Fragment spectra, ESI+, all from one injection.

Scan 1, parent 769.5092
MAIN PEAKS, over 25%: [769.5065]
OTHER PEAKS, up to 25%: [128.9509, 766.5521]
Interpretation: Ion formula probably C40H74NaO12+. Another ion of the same compound would help confirm this. Observed at 461 s.

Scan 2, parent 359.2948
MAIN PEAKS, over 25%: [81.0707 [C6H9+], 95.0858 [C7H11+], 107.0858 [C8H11+], 109.1006 [C8H13+], 121.1016 [C9H13+], 135.1168 [C10H15+], 149.1329 [C11H17+], 163.1477 [C12H19+], 359.2955 [C24H39O2+ precursor]]
OTHER PEAKS, up to 25%: [195.1369]
Interpretation: Tentatively Lithocholic acid, CC(CCC(=O)O)C1CCC2C3CCC4CC(O)CCC4(C)C3CCC12C (C24H40O3, [M+H-H2O]+). Class: Steroids and steroid derivatives. Observed at 409 s.
Possible structures for C24H40O3 [M+H-H2O]+ (probability): Lithocholic acid, CC(CCC(=O)O)C1CCC2C3CCC4CC(O)CCC4(C)C3CCC12C (0.59); CC(CCC(=O)O)C1CCC2C3CCC4CCCC(O)C4(C)C3CCC12C (0.04); 7alpha-Hydroxy-5beta-cholan-24-oic Acid, CC(CCC(=O)O)C1CCC2C3C(O)CC4CCCCC4(C)C3CCC12C (0.03); other (0.34)

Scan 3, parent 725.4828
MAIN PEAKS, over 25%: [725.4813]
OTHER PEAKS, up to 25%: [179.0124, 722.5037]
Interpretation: Ion formula C38H70NaO11+; adduct and structure open. Another ion of the same compound would help confirm this. Observed at 462 s.

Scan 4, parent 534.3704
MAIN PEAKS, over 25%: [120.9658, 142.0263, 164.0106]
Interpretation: Likely formula C29H54NO4P ([M+Na]+, ion C29H54NNaO4P+). Class: Steroids and steroid derivatives. Observed at 491 s.
Possible structures for C29H54NO4P [M+Na]+ (probability): CC(C)CCCC(C)C1CCC2C3CCC4CC(OP(=O)(O)OCCN)CCC4(C)C3CCC12C (in silico) (0.21); other (0.79)

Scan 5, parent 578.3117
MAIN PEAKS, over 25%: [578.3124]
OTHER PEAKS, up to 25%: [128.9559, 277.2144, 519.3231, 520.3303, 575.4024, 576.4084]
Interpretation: Ion formula probably C29H49NNaO7S+. Another ion of the same compound would help confirm this. Observed at 443 s.

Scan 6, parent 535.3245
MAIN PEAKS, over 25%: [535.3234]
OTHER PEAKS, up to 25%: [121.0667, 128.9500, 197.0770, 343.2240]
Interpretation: Ion formula probably C28H48NaO8+. A better scan would help confirm this. Observed at 433 s.

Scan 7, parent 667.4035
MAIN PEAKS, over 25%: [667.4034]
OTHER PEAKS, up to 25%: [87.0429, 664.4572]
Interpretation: Ion formula C34H60NaO11+; adduct and structure open. Another ion of the same compound would help confirm this. Observed at 426 s.

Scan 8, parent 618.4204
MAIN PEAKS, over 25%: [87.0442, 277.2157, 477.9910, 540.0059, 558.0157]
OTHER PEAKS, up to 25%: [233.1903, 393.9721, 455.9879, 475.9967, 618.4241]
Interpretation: Ion formula C32H60NO10+; adduct and structure open. Some main peaks are unassigned, so the spectrum may be mixed. Observed at 428 s.

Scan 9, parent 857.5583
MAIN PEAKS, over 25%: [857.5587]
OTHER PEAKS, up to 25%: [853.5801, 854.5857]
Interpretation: Ion formula probably C44H82NaO14+. Another ion of the same compound would help confirm this. Observed at 459 s.

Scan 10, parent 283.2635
MAIN PEAKS, over 25%: [69.0706 [C5H9+], 81.0704 [C6H9+], 83.0864 [C6H11+], 93.0703 [C7H9+], 95.0856 [C7H11+], 97.1010 [C7H13+], 107.0855 [C8H11+], 121.1014 [C9H13+], 135.1172 [C10H15+], 149.1319 [C11H17+]]
Interpretation: Likely formula C18H34O2 ([M+H]+, ion C18H35O2+). Class: Fatty Acyls. Observed at 421 s.

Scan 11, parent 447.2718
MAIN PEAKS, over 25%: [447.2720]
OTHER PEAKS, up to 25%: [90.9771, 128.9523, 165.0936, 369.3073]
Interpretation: Ion formula C24H40NaO6+; adduct and structure open. A better scan would help confirm this. Observed at 437 s.

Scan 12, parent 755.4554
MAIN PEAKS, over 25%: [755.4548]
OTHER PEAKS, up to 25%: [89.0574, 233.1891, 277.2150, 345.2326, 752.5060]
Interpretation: Ion formula probably C38H68NaO13+. Another ion of the same compound would help confirm this. Observed at 424 s.

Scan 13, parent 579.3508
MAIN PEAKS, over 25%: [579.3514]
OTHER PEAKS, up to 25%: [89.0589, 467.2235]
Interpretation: Ion formula C30H52NaO9+; adduct and structure open. Another ion of the same compound would help confirm this. Observed at 429 s.

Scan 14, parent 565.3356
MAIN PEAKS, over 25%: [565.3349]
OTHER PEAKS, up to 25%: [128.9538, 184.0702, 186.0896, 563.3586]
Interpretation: Ion formula probably C29H50NaO9+. Another ion of the same compound would help confirm this. Observed at 425 s.

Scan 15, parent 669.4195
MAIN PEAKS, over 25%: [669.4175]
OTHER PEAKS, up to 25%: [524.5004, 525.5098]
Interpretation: Ion formula C34H62NaO11+; adduct and structure open. Another ion of the same compound would help confirm this. Observed at 526 s.

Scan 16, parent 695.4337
MAIN PEAKS, over 25%: [695.4343 [C36H64NaO11+ precursor]]
OTHER PEAKS, up to 25%: [115.0755 [C6H11O2+], 128.9538]
Interpretation: Likely formula C36H64O11 ([M+Na]+, ion C36H64NaO11+). Another ion of the same compound would help confirm this. Observed at 457 s.

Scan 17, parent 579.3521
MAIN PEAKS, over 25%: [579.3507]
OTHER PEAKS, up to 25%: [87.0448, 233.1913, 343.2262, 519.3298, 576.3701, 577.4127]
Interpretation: Ion formula C30H52NaO9+; adduct and structure open. Another ion of the same compound would help confirm this. Observed at 431 s.

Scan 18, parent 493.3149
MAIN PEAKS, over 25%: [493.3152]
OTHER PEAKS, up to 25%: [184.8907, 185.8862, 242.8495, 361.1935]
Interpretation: Ion formula probably C26H46NaO7+. Another ion of the same compound would help confirm this. Observed at 541 s.

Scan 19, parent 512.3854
MAIN PEAKS, over 25%: [142.0269 [C2H9NO4P+]]
OTHER PEAKS, up to 25%: [97.1013, 125.1352, 135.1142, 137.1330 [C10H17+], 143.0303, 147.1185, 161.1345, 203.1797, 369.3512 [C27H45+]]
Interpretation: Likely formula C29H54NO4P ([M+H]+, ion C29H55NO4P+). Class: Steroids and steroid derivatives. Observed at 483 s.
Possible structures for C29H54NO4P [M+H]+ (probability): CC(C)CCCC(C)C1CCC2C3CCC4CC(OP(=O)(O)OCCN)CCC4(C)C3CCC12C (in silico) (0.16); other (0.84)

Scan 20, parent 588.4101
MAIN PEAKS, over 25%: [101.0597 [C5H9O2+], 277.2184]
OTHER PEAKS, up to 25%: [128.9550, 165.0921 [C10H13O2+], 177.1126, 233.1888, 278.2206, 321.2388, 558.0112, 588.4125 [C31H58NO9+ precursor]]
Interpretation: Ion formula probably C31H58NO9+. A better scan would help confirm this. Observed at 446 s.

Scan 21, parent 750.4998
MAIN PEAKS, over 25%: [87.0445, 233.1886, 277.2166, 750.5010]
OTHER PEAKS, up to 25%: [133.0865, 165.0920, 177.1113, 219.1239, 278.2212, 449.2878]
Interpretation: Fragments with one fitting formula: 87.0445 C4H7O2+. Observed at 425 s.

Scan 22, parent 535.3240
MAIN PEAKS, over 25%: [535.3251 [C28H48NaO8+ precursor]]
OTHER PEAKS, up to 25%: [197.0781 [C8H14NaO4+], 423.1990 [C20H32NaO8+]]
Interpretation: Ion formula probably C28H48NaO8+. A better scan would help confirm this. Observed at 431 s.

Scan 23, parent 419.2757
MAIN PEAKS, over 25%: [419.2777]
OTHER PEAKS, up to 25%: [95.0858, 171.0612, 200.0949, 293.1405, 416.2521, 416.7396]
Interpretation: Ion formula probably C23H40NaO5+. A better scan would help confirm this. Observed at 417 s.

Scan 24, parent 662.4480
MAIN PEAKS, over 25%: [87.0443 [C4H7O2+], 219.1210, 233.1906 [C16H25O+], 277.2176, 662.4470 [C34H64NO11+ precursor]]
OTHER PEAKS, up to 25%: [121.0644 [C8H9O+], 131.0696 [C6H11O3+], 147.0805 [C10H11O+], 165.0904 [C10H13O2+], 278.2215]
Interpretation: [M+NH4]+ of C34H60O11; a weak lead is CCCCCCCCc1ccc(OCCOCCOCCOCCOCCOCCOCCOCCOCCOC(C)=O)cc1 or something close to it. Observed at 426 s.
Possible structures for C34H60O11 [M+NH4]+ (probability): CCCCCCCCc1ccc(OCCOCCOCCOCCOCCOCCOCCOCCOCCOC(C)=O)cc1 (0.22); CC(=O)OCCOCCOCCOCCOCCOCCOCCOCCOCCOc1ccc(C(C)(C)CC(C)(C)C)cc1 (in silico) (0.06); other (0.72)

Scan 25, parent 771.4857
MAIN PEAKS, over 25%: [771.4863 [C39H72NaO13+ precursor]]
OTHER PEAKS, up to 25%: [292.2370, 399.2873 [C24H40NaO3+], 768.4529, 769.4724]
Interpretation: Ion formula probably C39H72NaO13+. Another ion of the same compound would help confirm this. Observed at 412 s.

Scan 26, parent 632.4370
MAIN PEAKS, over 25%: [101.0597 [C5H9O2+], 233.1890, 277.2163 [C18H29O2+], 632.4332 [C33H62NO10+ precursor]]
OTHER PEAKS, up to 25%: [121.0647 [C8H9O+], 147.0802 [C10H11O+], 165.0915 [C10H13O2+], 177.1282 [C12H17O+], 233.1392 [C11H21O5+], 234.1950]
Interpretation: [M+NH4]+ of C33H58O10; a weak lead is CCCCCCCCc1ccc(OCCOCCOCCOCCOCCOCCOCCOCCC(=O)OCC)cc1 or something close to it. Observed at 444 s.
Possible structures for C33H58O10 [M+NH4]+ (probability): CCC(=O)OCCOCCOCCOCCOCCOCCOCCOCCOc1ccc(C(C)(C)CC(C)(C)C)cc1 (in silico) (0.08); CCCCCCCCc1ccc(OCCOCCOCCOCCOCCOCCOCCOCCC(=O)OCC)cc1 (0.03); other (0.89)

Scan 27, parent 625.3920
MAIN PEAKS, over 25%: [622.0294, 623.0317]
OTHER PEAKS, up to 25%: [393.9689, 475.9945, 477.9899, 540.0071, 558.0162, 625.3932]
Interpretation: Ion formula probably C32H58NaO10+. Another ion of the same compound would help confirm this. Some main peaks are unassigned, so the spectrum may be mixed. Observed at 557 s.

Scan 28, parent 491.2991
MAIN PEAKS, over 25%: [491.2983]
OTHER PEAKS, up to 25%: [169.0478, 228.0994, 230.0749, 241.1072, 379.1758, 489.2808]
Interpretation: Ion formula probably C26H44NaO7+. A better scan would help confirm this. Observed at 433 s.

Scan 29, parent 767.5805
MAIN PEAKS, over 25%: [357.2800 [C24H37O2+]]
OTHER PEAKS, up to 25%: [133.0865, 145.1028, 221.1562, 339.2706, 355.2684, 358.2820, 633.1574, 765.5037]
Interpretation: [M+H]+ of C48H78O7; probably CC(CCC(=O)O)C1CCC2C3C(O)CC4CC(OC(=O)CCC(C)C5CCC6C7CCC8CC(O)CCC8(C)C7CC(O)C56C)CCC4(C)C3CCC12C or a near isomer. Class: Steroids and steroid derivatives. A better scan would help confirm this. Observed at 528 s.
Possible structures for C48H78O7 [M+H]+ (probability): CC(CCC(=O)OC1CCC2(C)C(C1)CC(O)C1C2CCC2(C)C(C(C)CCC(=O)O)CCC12)C1CCC2C3C(O)CC4CC(O)CCC4(C)C3CCC12C (0.11); CC(CCC(=O)O)C1CCC2C3C(O)CC4CC(OC(=O)CCC(C)C5CCC6C7CCC8CC(O)CCC8(C)C7CC(O)C56C)CCC4(C)C3CCC12C (0.03); CC(CCC(=O)OC1CCC2(C)C(CCC3C2CC(O)C2(C)C(C(C)CCC(=O)O)CCC32)C1)C1CCC2C3CCC4CC(O)CCC4(C)C3CC(O)C12C (0.03); CC(CCC(=O)OC1CCC2(C)C(CCC3C2CC(O)C2(C)C(C(C)CCC(=O)O)CCC32)C1)C1CCC2C3C(O)CC4CC(O)CCC4(C)C3CCC12C (0.03); other (0.80)

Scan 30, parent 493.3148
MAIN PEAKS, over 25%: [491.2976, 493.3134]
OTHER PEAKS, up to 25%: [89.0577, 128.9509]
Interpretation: Ion formula probably C26H46NaO7+. A better scan would help confirm this. Observed at 438 s.

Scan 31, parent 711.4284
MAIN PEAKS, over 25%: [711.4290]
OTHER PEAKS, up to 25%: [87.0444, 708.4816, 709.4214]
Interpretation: Ion formula probably C36H64NaO12+. Another ion of the same compound would help confirm this. Observed at 424 s.

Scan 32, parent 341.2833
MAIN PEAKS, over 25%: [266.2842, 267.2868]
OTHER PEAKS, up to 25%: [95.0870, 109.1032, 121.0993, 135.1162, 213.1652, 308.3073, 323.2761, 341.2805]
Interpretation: Ion formula probably C24H37O+. A better scan would help confirm this. Some main peaks are unassigned, so the spectrum may be mixed. Observed at 410 s.

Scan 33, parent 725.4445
MAIN PEAKS, over 25%: [725.4446 [C43H67O5P2+ precursor]]
OTHER PEAKS, up to 25%: [101.0599 [C5H9O2+], 722.5015]
Interpretation: Ion formula probably C43H67O5P2+. A better scan would help confirm this. Observed at 440 s.

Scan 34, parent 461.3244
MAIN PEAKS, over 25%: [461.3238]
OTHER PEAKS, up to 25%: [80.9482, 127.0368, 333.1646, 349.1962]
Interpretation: Ion formula C26H46NaO5+; adduct and structure open. A better scan would help confirm this. Observed at 465 s.

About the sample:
Organism or sample type: Homo sapiens
Mass spectrometer: maXis
Preparation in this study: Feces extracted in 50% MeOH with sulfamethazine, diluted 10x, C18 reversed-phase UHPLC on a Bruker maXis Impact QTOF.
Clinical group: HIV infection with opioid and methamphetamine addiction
Material: feces
Extract: 50% methanol
Treatment: with buffer
Method: C18 RP-UHPLC, Bruker maXis Impact
Data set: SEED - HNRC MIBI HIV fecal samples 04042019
Tags: CMI, SEED, HIV, fecal, Human
